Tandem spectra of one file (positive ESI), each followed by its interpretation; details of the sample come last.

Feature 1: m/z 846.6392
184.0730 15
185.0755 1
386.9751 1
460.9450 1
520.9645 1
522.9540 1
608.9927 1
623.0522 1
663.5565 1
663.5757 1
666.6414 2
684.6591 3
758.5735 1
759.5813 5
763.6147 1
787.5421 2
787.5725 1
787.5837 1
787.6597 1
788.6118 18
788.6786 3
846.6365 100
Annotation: Likely formula C50H88NO7P ([M+H]+, ion C50H89NO7P+). Retention 475 s.
Assigned peaks: 184.0730 C5H15NO4P+ | 666.6414 C42H84NO4+ (C8H5O3P lost) | 788.6118 C48H85O6P+• | 846.6365 C50H89NO7P+ (precursor)

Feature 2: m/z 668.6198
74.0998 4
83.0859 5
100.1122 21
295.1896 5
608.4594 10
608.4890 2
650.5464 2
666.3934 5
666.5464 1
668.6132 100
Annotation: Low-mass fragments fit 100.1122 C6H14N+, 83.0859 C6H11+. Retention 477 s.

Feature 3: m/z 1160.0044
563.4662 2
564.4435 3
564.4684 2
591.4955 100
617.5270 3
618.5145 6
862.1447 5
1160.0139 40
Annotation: Ion formula probably C70H136NaO10+. This ion alone may not settle the call. Some main peaks are unassigned, so the spectrum may be mixed. Retention 478 s.

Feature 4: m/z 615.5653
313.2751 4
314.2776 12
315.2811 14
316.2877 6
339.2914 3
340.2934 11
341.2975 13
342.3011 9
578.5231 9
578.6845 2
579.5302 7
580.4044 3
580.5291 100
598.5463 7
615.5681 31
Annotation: Neutral losses: H2O + NH3 to 580.5291. Formula candidates: C36H75N2O5+, score 0.08. Retention 479 s.

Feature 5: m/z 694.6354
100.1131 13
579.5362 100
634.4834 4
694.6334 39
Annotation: Ion formula probably C43H84NO5+. Retention 480 s.
Assigned peaks: 100.1131 C6H14N+ | 579.5362 C37H71O4+ (C6H13NO lost) | 694.6334 C43H84NO5+ (precursor)

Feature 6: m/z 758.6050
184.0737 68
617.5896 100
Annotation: Ion formula probably C43H85NO7P+. Class: Glycerophospholipids. Retention 480 s.
Assigned peaks: 184.0737 C5H15NO4P+ | 617.5896 C41H77O3+ (C2H8NO4P lost)

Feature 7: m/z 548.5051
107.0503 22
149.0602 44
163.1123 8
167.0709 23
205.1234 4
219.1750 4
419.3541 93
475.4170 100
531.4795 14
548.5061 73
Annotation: [M+NH4]+ of C35H62O3; probably Irganox 1076, CCCCCCCCCCCCCCCCCCOC(=O)CCc1cc(C(C)(C)C)c(O)c(C(C)(C)C)c1 or a near isomer. Class: Fatty Acyls. Retention 490 s.
Assigned peaks: 107.0503 C7H7O+ | 149.0602 C9H9O2+ | 163.1123 C11H15O+ | 167.0709 C9H11O3+ | 205.1234 C13H17O2+ | 419.3541 C27H47O3+ (C8H19N lost) | 475.4170 C31H55O3+ (C4H11N lost) | 531.4795 C35H63O3+ (NH3 lost) | 548.5061 C35H66NO3+ (precursor)
Chance of each structure for C35H62O3 [M+NH4]+: Irganox 1076, CCCCCCCCCCCCCCCCCCOC(=O)CCc1cc(C(C)(C)C)c(O)c(C(C)(C)C)c1, p=0.39 | octadecyl 3-(2,3-ditert-butyl-4-hydroxyphenyl)propanoate, CCCCCCCCCCCCCCCCCCOC(=O)CCc1ccc(O)c(C(C)(C)C)c1C(C)(C)C, p=0.03 | other, p=0.58

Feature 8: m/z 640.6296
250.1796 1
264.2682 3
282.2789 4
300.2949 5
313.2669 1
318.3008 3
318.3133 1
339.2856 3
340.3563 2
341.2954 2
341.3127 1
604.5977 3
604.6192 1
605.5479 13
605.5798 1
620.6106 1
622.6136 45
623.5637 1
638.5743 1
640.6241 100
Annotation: Tentatively the lipid Cer 40:0;O3 (C40H81NO4, [M+H]+). Retention 492 s.
Assigned peaks: 264.2682 C18H34N+ | 282.2789 C18H36NO+ | 318.3008 C18H40NO3+ | 622.6136 C40H80NO3+ (H2O lost) | 640.6241 C40H82NO4+ (precursor)

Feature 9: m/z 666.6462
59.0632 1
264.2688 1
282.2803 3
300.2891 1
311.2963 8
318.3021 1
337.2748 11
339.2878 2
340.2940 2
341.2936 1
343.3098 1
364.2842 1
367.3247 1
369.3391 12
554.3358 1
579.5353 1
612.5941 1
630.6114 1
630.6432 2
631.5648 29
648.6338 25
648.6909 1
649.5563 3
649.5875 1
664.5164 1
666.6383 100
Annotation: Ion formula probably C42H84NO4+. A better scan would help confirm this. Retention 495 s.
Assigned peaks: 282.2803 C18H36NO+ | 300.2891 C18H38NO2+ | 311.2963 C20H39O2+ | 318.3021 C18H40NO3+ | 337.2748 C21H37O3+ | 367.3247 C23H43O3+ | 369.3391 C23H45O3+ | 579.5353 C37H71O4+ (C5H13N lost) | 648.6338 C42H82NO3+ (H2O lost) | 666.6383 C42H84NO4+ (precursor)

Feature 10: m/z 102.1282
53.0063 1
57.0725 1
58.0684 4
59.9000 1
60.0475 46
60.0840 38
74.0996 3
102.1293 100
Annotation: Ion formula probably C6H16N+. Retention 499 s.

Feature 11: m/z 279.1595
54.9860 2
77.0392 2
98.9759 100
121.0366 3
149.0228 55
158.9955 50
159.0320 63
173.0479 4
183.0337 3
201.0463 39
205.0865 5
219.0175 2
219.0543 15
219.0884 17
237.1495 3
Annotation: Probably not a sample metabolite as such: calcium adduct ion, CaC10H27N2O4+. Retention 500 s.

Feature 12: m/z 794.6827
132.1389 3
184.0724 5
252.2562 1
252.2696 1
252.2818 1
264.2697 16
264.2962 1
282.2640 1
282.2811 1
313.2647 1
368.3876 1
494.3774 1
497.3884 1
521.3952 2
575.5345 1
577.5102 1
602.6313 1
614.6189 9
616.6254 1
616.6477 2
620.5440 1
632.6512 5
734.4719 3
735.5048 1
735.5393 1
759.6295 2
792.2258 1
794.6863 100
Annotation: Neutral losses: C6H12O6 to 614.6189. Low-mass fragments fit 132.1389 C7H18NO+. Retention 500 s.

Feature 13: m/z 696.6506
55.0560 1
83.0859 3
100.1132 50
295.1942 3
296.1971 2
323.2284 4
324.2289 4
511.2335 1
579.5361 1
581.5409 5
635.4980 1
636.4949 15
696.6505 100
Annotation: Ion formula probably C43H86NO5+. Retention 503 s.
Assigned peaks: 83.0859 C6H11+ | 100.1132 C6H14N+ | 696.6505 C43H86NO5+ (precursor)
Chance of each structure for C43H85NO5 [M+H]+: CC(C)CCC(COC(=O)CCCCCCCC(CCCCCCCC(=O)OCC(CCC(C)C)C(C)C)OCCCCN(C)C)C(C)C, p=0.12 | CCCCCCCCCCCCCCCCCC(=O)OCC(COCCN(CC)CC)OC(=O)CCCCCCCCCCCCCCC (in silico), p=0.04 | other, p=0.84

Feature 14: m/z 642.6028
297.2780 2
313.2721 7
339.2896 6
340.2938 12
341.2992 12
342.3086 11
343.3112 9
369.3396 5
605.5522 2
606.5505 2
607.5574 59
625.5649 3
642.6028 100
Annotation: The ion is C39H80NO5+. Retention 506 s.

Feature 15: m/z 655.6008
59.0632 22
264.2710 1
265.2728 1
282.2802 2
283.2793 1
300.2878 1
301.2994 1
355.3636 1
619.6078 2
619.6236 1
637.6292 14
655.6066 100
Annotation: The ion is C42H80NaO3+. This ion alone may not settle the call. Retention 506 s.

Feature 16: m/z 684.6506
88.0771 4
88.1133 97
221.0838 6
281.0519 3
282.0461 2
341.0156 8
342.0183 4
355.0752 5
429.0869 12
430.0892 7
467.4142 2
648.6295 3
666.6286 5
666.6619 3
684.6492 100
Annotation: Tentatively the lipid Cer 42:0;O4 (C42H85NO5, [M+H]+). A better scan would help confirm this. Retention 506 s.
Assigned peaks: 88.0771 C4H10NO+ | 88.1133 C5H14N+ | 684.6492 C42H86NO5+ (precursor)

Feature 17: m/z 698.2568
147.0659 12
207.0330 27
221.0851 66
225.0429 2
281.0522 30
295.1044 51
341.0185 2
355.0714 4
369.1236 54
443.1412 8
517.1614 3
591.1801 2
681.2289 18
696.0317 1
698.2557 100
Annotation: Reads as siloxane background ion. Retention 519 s.

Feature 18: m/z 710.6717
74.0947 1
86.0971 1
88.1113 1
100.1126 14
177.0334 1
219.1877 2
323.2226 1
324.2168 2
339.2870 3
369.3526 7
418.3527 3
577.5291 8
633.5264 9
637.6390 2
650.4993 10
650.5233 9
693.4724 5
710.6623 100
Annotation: Low-mass fragments fit 100.1126 C6H14N+, 86.0971 C5H12N+. Retention 521 s.

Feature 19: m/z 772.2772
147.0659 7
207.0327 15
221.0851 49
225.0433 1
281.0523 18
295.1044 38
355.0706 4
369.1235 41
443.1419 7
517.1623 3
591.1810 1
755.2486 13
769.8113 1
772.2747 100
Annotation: Reads as siloxane background ion. Retention 543 s.

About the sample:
Run details: run type: pooled QC
Data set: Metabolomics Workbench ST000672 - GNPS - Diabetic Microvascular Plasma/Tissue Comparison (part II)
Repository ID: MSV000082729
